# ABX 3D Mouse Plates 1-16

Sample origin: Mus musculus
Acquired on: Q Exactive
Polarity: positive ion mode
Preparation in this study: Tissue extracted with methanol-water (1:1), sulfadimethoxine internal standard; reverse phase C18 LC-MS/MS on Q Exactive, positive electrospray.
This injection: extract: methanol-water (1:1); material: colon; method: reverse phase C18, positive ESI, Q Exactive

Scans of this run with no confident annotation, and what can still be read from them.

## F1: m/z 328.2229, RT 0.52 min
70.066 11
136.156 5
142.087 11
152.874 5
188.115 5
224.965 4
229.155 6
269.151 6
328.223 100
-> Ion formula probably C16H30N3O4+. Estimated probability 0.66.
Assigned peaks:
- 70.066 = C4H8N+
- 142.087 = C7H12NO2+
- 229.155 = C11H21N2O3+ loss of C5H9NO
- 328.223 = C16H30N3O4+ precursor
Structure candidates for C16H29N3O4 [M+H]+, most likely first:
- Diprotin B, CC(C)CC(NC(=O)C1CCCN1C(=O)C(N)C(C)C)C(=O)O: 38%
- CCC(C)C(NC(=O)C1CCCN1C(=O)C(N)C(C)C)C(=O)O: 7%
- other: 55%

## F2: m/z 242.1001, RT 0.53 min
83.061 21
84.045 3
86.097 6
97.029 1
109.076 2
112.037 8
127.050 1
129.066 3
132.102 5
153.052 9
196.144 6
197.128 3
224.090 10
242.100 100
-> Likely pantothenic acid, CC(C)(CO)C(O)C(=O)NCCC(=O)O (C9H17NO5, [M+Na]+). Estimated probability 0.87.
Assigned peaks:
- 84.045 = C4H6NO+
- 86.097 = C5H12N+
- 97.029 = C5H5O2+
- 112.037 = C3H7NNaO2+
- 132.102 = C6H14NO2+
- 153.052 = C6H10NaO3+ loss of C3H7NO2
- 224.090 = C9H15NNaO4+ loss of H2O
- 242.100 = C9H17NNaO5+ precursor
Structure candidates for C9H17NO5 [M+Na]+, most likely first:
- pantothenic acid, CC(C)(CO)C(O)C(=O)NCCC(=O)O: 87%
- other: 13%

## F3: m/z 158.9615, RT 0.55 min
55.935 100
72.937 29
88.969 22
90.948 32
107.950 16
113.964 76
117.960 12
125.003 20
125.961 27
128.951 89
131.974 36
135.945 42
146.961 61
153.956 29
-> Reads as inorganic or metal-containing ion. Estimated probability 0.80.
